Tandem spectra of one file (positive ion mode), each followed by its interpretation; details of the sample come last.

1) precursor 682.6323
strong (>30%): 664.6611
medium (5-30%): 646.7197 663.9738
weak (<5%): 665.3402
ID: Composition C42H84NO5+; not identified further. A better scan would help confirm this. Much of the strong signal is not assigned to this ion. Retention 23.6 min.

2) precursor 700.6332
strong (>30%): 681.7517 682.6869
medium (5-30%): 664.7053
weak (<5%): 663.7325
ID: Ion formula probably C42H84NO6+. The selected precursor is its M+2 isotope peak. Retention 23.6 min.

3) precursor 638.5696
strong (>30%): 283.2626 [C18H35O2+] 311.2940 [C20H39O2+] 323.3305 [C22H43O+] 620.5953 638.5784
medium (5-30%): 95.0852 [C7H11+] 97.1010 [C7H13+] 109.1008 [C8H13+] 121.1014 [C9H13+] 135.1162 [C10H15+] 262.2523 [C18H32N+] 263.2561 264.2698 265.2523 [C18H33O+] 267.2674 [C18H35O+] 280.2634 [C18H34NO+] 281.2661 282.2792 [C18H36NO+] 296.2960 298.2732 [C18H36NO2+] 299.2752 300.2907 316.2843 [C18H38NO3+] 352.3593 393.3718 [C26H49O2+] 602.5851
weak (<5%): 123.1163 250.2159 264.2492 278.2825 [C19H36N+] 296.3305 306.3122 314.3031 340.3570 [C22H46NO+] 394.3629 578.6247
ID: Ion formula probably C39H76NO5+. Retention 23.6 min.

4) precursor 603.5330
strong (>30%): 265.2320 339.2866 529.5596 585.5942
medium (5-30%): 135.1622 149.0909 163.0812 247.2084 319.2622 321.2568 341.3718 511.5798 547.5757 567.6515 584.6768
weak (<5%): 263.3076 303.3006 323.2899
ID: Ion formula probably C39H71O4+. Retention 23.7 min.

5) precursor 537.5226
strong (>30%): 95.0849 [C7H11+] 97.1006 [C7H13+] 109.1009 [C8H13+] 111.1164 [C8H15+]
medium (5-30%): 93.0537 [C3H9O3+] 107.0847 [C8H11+] 121.1004 [C9H13+] 123.1164 [C9H15+] 125.1322 [C9H17+] 135.1168 [C10H15+] 137.1318 [C10H17+] 149.1317 [C11H17+] 151.1479 [C11H19+] 177.1637 [C13H21+] 270.2784 282.2780
weak (<5%): 91.0512 97.9459 99.1178 106.9557 175.2160 224.8349 230.7624 273.1295 295.2608 460.1141 465.7095
ID: Ion C35H69O3+, likely [M+H]+ of C35H68O3; structure open. Retention 23.7 min.

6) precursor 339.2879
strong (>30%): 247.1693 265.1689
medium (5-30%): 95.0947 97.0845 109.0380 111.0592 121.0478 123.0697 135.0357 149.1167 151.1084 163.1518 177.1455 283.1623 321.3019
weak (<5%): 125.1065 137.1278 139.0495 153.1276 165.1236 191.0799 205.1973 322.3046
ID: Composition C21H39O3+; not identified further. A better scan would help confirm this. Much of the strong signal is not assigned to this ion. Retention 23.7 min.

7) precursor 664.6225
strong (>30%): 264.2683 [C18H34N+] 282.2788 [C18H36NO+] 300.2894 [C18H38NO2+] 646.6133 [C42H80NO3+] 664.6231 [C42H82NO4+ (precursor)]
medium (5-30%): 95.0852 [C7H11+] 109.1010 [C8H13+] 252.2686 [C17H34N+] 262.2527 [C18H32N+] 265.2531 266.2559 280.2634 [C18H34NO+] 283.2822 298.2738 [C18H36NO2+] 301.2928 424.3787 [C26H50NO3+] 628.6022 [C42H78NO2+] 647.6168
weak (<5%): 97.1008 [C7H13+] 121.1010 [C9H13+] 123.1166 135.1167 270.2789 [C17H36NO+] 384.3260 629.6069
ID: Tentatively the lipid Cer 42:2;O3 (C42H81NO4, [M+H]+). Retention 23.8 min.

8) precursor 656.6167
strong (>30%): 264.2677 [C18H34N+] 282.2784 [C18H36NO+] 300.2889 [C18H38NO2+] 638.6058 [C40H80NO4+]
medium (5-30%): 252.2673 [C17H34N+] 265.2513 [C18H33O+] 356.3510 [C22H46NO2+] 620.5966 [C40H78NO3+]
weak (<5%): 270.2791 [C17H36NO+] 318.2982 [C18H40NO3+] 602.5786
ID: Tentatively the lipid Cer 40:0;O4 (C40H81NO5, [M+H]+). Retention 23.8 min.

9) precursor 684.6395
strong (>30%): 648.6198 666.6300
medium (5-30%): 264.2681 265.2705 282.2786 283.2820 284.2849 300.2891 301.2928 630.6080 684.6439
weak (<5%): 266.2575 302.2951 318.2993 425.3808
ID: Composition C42H84NO5+; not identified further. The selected precursor is its M+2 isotope peak. Retention 23.8 min.

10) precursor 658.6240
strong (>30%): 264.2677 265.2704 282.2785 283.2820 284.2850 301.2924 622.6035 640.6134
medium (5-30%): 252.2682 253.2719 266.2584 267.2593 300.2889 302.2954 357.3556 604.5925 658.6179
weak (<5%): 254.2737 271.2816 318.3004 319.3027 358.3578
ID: Ion formula probably C40H82NO5+. The selected precursor is its M+2 isotope peak. Retention 23.9 min.

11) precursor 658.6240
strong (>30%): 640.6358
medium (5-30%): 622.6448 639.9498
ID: Composition C40H82NO5+; not identified further. The selected precursor is its M+2 isotope peak. Retention 23.9 min.

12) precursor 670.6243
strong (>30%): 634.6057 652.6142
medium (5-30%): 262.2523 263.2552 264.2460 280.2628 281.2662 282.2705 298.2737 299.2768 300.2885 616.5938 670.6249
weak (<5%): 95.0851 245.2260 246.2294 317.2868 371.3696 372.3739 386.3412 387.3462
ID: Ion formula probably C41H82NO5+. The selected precursor is its M+2 isotope peak. Retention 23.9 min.

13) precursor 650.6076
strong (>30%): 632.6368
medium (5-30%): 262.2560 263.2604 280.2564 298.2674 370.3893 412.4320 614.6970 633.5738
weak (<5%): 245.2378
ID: Composition C41H80NO4+; not identified further. A better scan would help confirm this. Much of the strong signal is not assigned to this ion. Retention 23.9 min.

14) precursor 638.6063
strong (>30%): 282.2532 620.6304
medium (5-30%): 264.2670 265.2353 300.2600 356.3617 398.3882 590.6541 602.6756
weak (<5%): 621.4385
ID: Ion formula probably C40H80NO4+. Much of the strong signal is not assigned to this ion. Retention 23.9 min.

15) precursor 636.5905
strong (>30%): 636.5897 [C40H78NO4+ (precursor)]
medium (5-30%): 263.2362 [C18H31O+] 280.2626 [C18H34NO+] 298.2734 [C18H36NO2+] 618.5790 [C40H76NO3+]
weak (<5%): 100.0989 144.0332 146.0606 198.8359 262.2537 278.2468 [C18H32NO+] 281.2449 320.0840 331.3472 340.4126 353.8000 356.3506 [C22H46NO2+] 506.4073 548.9186 559.9462 599.1810 600.5710 [C40H74NO2+]
ID: Probably Cer 40:2;O3, C40H77NO4, as [M+H]+. Retention 24.0 min.

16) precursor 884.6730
strong (>30%): 129.0696 [C10H9+] 149.0956 [C10H13O+] 171.1164 [C13H15+] 259.2049 [C18H27O+]
medium (5-30%): 91.0537 [C7H7+] 93.0693 [C7H9+] 95.0850 [C7H11+] 105.0695 [C8H9+] 107.0851 [C8H11+] 109.1008 [C8H13+] 111.0800 [C7H11O+] 117.0695 [C9H9+] 119.0851 [C9H11+] 121.1008 [C9H13+] 131.0852 [C10H11+] 133.1008 [C10H13+] 135.0801 [C9H11O+] 135.1166 [C10H15+] 143.0851 [C11H11+] 145.1008 [C11H13+] 147.0801 [C10H11O+] 147.1166 [C11H15+] 148.0879 [C10H12O+•] 149.1322 [C11H17+] 157.1007 [C12H13+] 159.1163 [C12H15+] 161.0957 [C11H13O+] 161.1321 [C12H17+] 173.1320 [C13H17+] 175.1113 [C12H15O+] 175.1476 [C13H19+] 185.1320 [C14H17+] 241.1946 [C18H25+] 257.1896 [C18H25O+] 335.2577 [C21H35O3+] 591.4402 [C39H59O4+]
ID: Ion C57H90NO6+, likely [M+NH4]+ of C57H86O6; structure open. Likely class: Glycerolipids. Retention 24.0 min.

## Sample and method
Source given for the study: soil microbial community
MS platform: LTQ Orbitrap Velos Pro
Study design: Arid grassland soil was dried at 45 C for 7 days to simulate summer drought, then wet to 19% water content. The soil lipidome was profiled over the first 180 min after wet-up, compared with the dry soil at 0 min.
Material: arid grassland soil
Treatment: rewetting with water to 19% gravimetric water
Time: 180 min after wet-up
Method: LC-MS/MS positive mode, reversed-phase lipidomics
Data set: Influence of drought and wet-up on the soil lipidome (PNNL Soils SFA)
